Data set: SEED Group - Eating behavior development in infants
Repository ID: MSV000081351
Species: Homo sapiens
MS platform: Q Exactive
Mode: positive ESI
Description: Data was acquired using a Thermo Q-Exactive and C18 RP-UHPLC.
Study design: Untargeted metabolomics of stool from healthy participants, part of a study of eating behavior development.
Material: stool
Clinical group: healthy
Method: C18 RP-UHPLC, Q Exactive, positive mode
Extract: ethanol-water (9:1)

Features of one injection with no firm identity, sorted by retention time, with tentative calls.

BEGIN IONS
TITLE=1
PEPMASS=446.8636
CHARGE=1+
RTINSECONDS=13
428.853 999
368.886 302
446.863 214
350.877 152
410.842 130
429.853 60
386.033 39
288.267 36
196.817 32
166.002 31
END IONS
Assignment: Reads as inorganic or metal-containing ion.

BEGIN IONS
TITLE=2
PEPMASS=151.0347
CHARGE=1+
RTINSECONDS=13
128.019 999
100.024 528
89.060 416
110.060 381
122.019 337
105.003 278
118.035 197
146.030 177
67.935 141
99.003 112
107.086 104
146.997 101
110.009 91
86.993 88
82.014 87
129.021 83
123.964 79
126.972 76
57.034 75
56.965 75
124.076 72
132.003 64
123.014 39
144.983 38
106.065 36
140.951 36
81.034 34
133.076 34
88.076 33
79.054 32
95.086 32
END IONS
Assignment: Reads as magnesium adduct ion (MgC5H7N2O2+). This scan alone may not settle the call.

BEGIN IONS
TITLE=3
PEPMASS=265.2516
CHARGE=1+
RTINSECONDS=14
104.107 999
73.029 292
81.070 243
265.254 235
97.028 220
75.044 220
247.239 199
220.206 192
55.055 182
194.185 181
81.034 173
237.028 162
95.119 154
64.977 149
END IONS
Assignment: Ion formula probably C18H33O+. This scan alone may not settle the call. Much of the strong signal is not assigned to this ion.

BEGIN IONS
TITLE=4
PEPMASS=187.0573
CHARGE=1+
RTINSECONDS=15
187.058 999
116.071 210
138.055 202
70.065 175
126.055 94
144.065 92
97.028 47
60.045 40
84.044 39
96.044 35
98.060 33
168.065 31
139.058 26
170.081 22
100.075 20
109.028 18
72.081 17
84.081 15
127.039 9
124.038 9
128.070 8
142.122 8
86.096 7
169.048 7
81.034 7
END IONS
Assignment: Small ions: 96.044 C5H6NO+, 84.044 C4H6NO+. No formula scored well. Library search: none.

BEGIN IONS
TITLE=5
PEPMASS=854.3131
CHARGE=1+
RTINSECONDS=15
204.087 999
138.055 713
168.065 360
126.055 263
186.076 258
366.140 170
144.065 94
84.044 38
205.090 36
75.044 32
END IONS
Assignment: C32H56NO25+; most likely C32H55NO25 as [M+H]+. No structure assigned. Class: Organooxygen compounds.
Structure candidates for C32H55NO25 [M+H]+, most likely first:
  CC(=O)NC1C(OC2C(O)C(CO)OC(OC3C(CO)OC(O)C(O)C3O)C2O)OC(CO)C(OC2OC(C)C(O)C(O)C2O)C1OC1OC(CO)C(O)C(O)C1O 0.05
  Glycan LNFP III, CC(=O)NC1C(OC2C(O)C(CO)OC(OC3C(CO)OC(O)C(O)C3O)C2O)OC(CO)C(OC2OC(CO)C(O)C(O)C2O)C1OC1OC(C)C(O)C(O)C1O 0.05
  CC(=O)NC1C(OC2C(CO)OC(OC3C(CO)OC(O)C(O)C3O)C(O)C2O)OC(CO)C(OC2OC(CO)C(O)C(O)C2O)C1OC1OC(C)C(O)C(O)C1O 0.04
  Lacto-N-fucopentaose-2, CC(=O)NC1C(OC2C(O)C(CO)OC(OC(C(O)CO)C(O)C(O)C=O)C2O)OC(CO)C(OC2OC(C)C(O)C(O)C2O)C1OC1OC(CO)C(O)C(O)C1O 0.04
  other 0.82
Peak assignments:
  m/z 366.140 C14H24NO10+
  m/z 204.087 C8H14NO5+
  m/z 186.076 C8H12NO4+
  m/z 168.065 C8H10NO3+
  m/z 144.065 C6H10NO3+
  m/z 138.055 C7H8NO2+
  m/z 126.055 C6H8NO2+

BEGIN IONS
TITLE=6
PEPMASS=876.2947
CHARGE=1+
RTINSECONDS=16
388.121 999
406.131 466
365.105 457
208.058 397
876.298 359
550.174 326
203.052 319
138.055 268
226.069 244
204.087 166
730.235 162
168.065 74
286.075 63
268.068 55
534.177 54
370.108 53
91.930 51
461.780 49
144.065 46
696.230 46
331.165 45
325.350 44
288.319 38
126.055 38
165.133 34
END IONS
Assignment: C32H55NNaO25+; most likely C32H55NO25 as [M+Na]+. No structure assigned. Class: Organooxygen compounds.
Structure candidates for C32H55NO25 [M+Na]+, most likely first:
  Lacto-N-fucopentaose V, CC(=O)NC1C(OC2C(O)C(CO)OC(OC(C(O)CO)C(OC3OC(C)C(O)C(O)C3O)C(O)C=O)C2O)OC(CO)C(O)C1OC1OC(CO)C(O)C(O)C1O 0.20
  CC(=O)NC1C(OC2C(O)C(CO)OC(OC3C(CO)OC(O)C(O)C3OC3OC(C)C(O)C(O)C3O)C2O)OC(CO)C(O)C1OC1OC(CO)C(O)C(O)C1O 0.17
  CC(=O)NC1C(OC2C(O)C(CO)OC(OC3C(CO)OC(O)C(O)C3O)C2O)OC(CO)C(OC2OC(C)C(O)C(O)C2O)C1OC1OC(CO)C(O)C(O)C1O 0.11
  CC(=O)NC1C(OC2C(O)C(CO)OC(OC3C(CO)OC(OC4OC(C)C(O)C(O)C4O)C(O)C3O)C2O)OC(CO)C(O)C1OC1OC(CO)C(O)C(O)C1O 0.06
  other 0.46
Peak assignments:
  m/z 876.298 C32H55NNaO25+ precursor
  m/z 696.230 C26H43NNaO19+
  m/z 550.174 C20H33NNaO15+
  m/z 534.177 C20H33NNaO14+
  m/z 406.131 C14H25NNaO11+
  m/z 388.121 C14H23NNaO10+
  m/z 365.105 C12H22NaO11+
  m/z 226.069 C8H13NNaO5+
  m/z 208.058 C8H11NNaO4+
  m/z 204.087 C8H14NO5+
  m/z 203.052 C6H12NaO6+
  m/z 168.065 C8H10NO3+
  m/z 144.065 C6H10NO3+
  m/z 138.055 C7H8NO2+

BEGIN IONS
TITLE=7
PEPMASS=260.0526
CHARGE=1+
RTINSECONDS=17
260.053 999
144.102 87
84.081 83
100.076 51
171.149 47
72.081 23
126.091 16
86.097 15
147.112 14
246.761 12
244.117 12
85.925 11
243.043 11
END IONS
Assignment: Reads as inorganic or metal-containing ion. This scan alone may not settle the call.

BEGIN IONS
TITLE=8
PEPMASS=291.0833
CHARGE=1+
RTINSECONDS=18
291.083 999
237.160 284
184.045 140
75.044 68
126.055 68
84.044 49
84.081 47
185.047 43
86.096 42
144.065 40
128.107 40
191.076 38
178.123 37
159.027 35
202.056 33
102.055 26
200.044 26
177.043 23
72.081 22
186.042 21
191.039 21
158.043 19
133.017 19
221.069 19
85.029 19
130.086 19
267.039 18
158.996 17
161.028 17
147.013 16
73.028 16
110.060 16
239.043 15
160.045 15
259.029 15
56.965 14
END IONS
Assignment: Small ions: 144.065 C6H10NO3+, 130.086 C6H12NO2+, 128.107 C7H14NO+, 126.055 C6H8NO2+, 110.060 C6H8NO+, 102.055 C4H8NO2+, 86.096 C5H12N+, 85.029 C4H5O2+, 84.081 C5H10N+, 84.044 C4H6NO+, 75.044 C3H7O2+, 73.028 C3H5O2+, 72.081 C4H10N+. No formula scored well. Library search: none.

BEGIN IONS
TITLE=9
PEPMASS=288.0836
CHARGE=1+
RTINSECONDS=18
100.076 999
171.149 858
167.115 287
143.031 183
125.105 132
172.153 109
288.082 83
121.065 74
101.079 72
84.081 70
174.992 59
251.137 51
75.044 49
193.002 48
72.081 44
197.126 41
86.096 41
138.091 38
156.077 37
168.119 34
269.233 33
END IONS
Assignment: Small ions: 121.065 C8H9O+, 100.076 C5H10NO+, 84.081 C5H10N+. No formula scored well. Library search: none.

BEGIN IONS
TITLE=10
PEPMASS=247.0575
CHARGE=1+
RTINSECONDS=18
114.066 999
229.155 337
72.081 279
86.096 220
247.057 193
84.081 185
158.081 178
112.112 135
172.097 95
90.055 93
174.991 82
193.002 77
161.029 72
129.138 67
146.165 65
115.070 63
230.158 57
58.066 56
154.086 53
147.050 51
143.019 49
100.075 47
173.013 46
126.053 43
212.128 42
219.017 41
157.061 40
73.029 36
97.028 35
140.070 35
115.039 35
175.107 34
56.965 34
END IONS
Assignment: Small ions: 158.081 C7H12NO3+, 114.066 C4H8N3O+, 90.055 C3H8NO2+, 86.096 C5H12N+, 84.081 C5H10N+, 72.081 C4H10N+, 58.066 C3H8N+. No formula scored well. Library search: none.

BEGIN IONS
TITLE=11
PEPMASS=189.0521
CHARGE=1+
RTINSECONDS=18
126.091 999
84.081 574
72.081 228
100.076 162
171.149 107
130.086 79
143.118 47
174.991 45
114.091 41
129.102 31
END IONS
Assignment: Small ions: 100.076 C5H10NO+, 84.081 C5H10N+, 72.081 C4H10N+. No formula scored well. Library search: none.

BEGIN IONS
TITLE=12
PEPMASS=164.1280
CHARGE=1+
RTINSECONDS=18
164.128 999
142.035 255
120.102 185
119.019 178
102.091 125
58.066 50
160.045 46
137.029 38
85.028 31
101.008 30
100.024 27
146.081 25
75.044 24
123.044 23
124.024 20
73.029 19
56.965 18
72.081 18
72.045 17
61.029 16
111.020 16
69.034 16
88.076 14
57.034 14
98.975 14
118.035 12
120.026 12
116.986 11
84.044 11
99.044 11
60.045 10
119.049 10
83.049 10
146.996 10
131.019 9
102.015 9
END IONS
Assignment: Ion formula probably C7H18NO3+.

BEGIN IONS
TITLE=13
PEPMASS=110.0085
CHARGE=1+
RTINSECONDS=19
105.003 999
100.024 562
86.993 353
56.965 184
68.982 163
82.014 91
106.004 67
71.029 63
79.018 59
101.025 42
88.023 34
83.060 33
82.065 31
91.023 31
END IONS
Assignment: Reads as magnesium adduct ion (MgC3H4NO2+).

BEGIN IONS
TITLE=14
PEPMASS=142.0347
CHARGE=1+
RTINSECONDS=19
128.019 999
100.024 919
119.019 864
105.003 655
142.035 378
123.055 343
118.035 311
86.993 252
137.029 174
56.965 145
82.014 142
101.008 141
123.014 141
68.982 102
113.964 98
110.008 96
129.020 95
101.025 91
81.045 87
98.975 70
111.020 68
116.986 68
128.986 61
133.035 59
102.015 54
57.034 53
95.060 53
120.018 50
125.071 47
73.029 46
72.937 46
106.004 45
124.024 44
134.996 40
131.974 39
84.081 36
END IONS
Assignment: Neutral losses: C2H2O to 100.024, C2H4O2 to 82.014. No formula scored well. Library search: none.

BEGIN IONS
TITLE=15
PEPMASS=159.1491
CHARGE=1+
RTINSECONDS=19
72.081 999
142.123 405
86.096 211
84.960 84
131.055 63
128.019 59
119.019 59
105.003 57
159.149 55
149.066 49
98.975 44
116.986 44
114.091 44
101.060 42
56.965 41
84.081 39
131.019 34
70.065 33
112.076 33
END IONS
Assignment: Tentatively C3:0 Cadaverine, CCC(=O)NCCCCCN (C8H18N2O, [M+H]+). This scan alone may not settle the call.
Structure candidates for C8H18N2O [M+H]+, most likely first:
  C3:0 Cadaverine, CCC(=O)NCCCCCN 0.57
  other 0.43
Peak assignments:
  m/z 159.149 C8H19N2O+ precursor
  m/z 142.123 C8H16NO+ loss of NH3
  m/z 114.091 C6H12NO+ loss of C2H7N
  m/z 86.096 C5H12N+ loss of C3H7NO
  m/z 72.081 C4H10N+ loss of C4H9NO
